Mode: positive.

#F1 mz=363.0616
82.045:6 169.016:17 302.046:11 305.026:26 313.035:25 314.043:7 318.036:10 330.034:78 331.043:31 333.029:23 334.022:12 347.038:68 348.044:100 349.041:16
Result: Reads as metal adduct ion. Confidence 0.63. It comes off at 7.5 min.

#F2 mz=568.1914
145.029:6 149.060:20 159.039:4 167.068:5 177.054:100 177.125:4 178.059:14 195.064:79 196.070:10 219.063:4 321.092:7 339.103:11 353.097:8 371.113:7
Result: Likely formula C22H30O16 ([M+NH4]+, ion C22H34NO16+). This scan alone may not settle the call. Confidence 0.80. It comes off at 7.1 min.
Fragment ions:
- 145.029 C9H5O2+
- 149.060 C9H9O2+
- 167.068 C9H11O3+
- 177.054 C10H9O3+
- 177.125 C12H17O+
- 195.064 C10H11O4+
- 339.103 C16H19O8+
- 371.113 C20H19O7+

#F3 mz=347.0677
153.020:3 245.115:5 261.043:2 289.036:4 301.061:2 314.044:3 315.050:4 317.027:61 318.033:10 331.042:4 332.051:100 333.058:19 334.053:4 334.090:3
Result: Reads as metal adduct ion. This scan alone may not settle the call. Confidence 0.63. It comes off at 8.7 min.

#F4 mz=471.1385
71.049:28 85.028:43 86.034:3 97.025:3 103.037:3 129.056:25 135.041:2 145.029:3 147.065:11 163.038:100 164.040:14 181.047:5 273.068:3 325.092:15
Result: Reads as metal adduct ion. Confidence 0.58. It comes off at 6.0 min.

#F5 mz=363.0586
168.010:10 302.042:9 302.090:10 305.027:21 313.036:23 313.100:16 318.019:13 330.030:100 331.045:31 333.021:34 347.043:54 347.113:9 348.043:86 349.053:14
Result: Reads as metal adduct ion. Confidence 0.63. It comes off at 7.6 min.

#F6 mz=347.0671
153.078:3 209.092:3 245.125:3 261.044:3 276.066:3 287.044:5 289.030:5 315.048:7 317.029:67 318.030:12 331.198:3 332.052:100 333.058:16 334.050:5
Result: Reads as metal adduct ion. This scan alone may not settle the call. Confidence 0.59. It comes off at 8.7 min.

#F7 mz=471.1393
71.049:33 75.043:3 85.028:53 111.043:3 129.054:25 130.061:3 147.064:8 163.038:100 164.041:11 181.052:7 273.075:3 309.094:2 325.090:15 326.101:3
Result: Reads as metal adduct ion. Confidence 0.58. It comes off at 6.0 min.

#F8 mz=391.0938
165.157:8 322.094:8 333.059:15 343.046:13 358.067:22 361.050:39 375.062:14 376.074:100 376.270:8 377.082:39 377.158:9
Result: Reads as metal adduct ion. Confidence 0.61. It comes off at 10.1 min.

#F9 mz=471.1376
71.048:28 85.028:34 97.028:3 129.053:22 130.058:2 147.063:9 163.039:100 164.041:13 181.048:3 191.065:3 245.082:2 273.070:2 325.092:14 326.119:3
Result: Reads as metal adduct ion. Confidence 0.58. It comes off at 5.8 min.

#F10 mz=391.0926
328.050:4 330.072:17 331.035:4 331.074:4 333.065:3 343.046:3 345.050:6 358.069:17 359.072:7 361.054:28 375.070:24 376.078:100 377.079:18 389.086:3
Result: Reads as metal adduct ion. Confidence 0.60. It comes off at 9.7 min.

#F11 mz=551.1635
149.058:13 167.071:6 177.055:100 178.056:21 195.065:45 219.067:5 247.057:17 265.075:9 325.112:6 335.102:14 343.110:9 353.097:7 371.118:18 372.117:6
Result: Best ion formula, uncertain: C22H31O16+. Another ion of the same compound would help confirm this. Confidence 0.60. It comes off at 7.1 min.
Fragment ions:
- 149.058 C9H9O2+
- 167.071 C9H11O3+
- 177.055 C10H9O3+
- 195.065 C10H11O4+
- 219.067 C12H11O4+
- 325.112 C12H21O10+
- 371.118 C13H23O12+

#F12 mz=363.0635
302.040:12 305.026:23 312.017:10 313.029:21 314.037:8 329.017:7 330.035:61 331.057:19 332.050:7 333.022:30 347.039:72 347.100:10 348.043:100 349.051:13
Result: Reads as metal adduct ion. Confidence 0.63. It comes off at 7.5 min.

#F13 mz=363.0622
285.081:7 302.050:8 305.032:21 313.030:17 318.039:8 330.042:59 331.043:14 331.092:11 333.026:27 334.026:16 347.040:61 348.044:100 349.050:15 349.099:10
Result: Reads as metal adduct ion. Confidence 0.63. It comes off at 7.5 min.

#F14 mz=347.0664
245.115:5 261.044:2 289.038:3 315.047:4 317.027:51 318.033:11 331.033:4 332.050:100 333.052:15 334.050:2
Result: Reads as metal adduct ion. This scan alone may not settle the call. Confidence 0.64. It comes off at 8.7 min.

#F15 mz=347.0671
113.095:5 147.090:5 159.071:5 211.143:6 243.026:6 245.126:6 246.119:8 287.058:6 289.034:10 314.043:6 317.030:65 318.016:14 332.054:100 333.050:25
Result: Reads as metal adduct ion. This scan alone may not settle the call. Confidence 0.62. It comes off at 8.6 min.

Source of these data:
Organism: Eremophila platycalyx
MS platform: micrOTOF-Q II
Study design: Leaf extracts of 291 species and subspecies of the plant tribe Myoporeae, mainly Eremophila, were profiled by untargeted LC-MS/MS to build a molecular network of chemical diversity. Samples are grouped by phylogenetic clade, leaf traits, pollination, distribution and traditional use. Pooled QC samples are included.
Sample: phylogenetic clade: h11; material: leaf extract; setting: eremean
Dataset: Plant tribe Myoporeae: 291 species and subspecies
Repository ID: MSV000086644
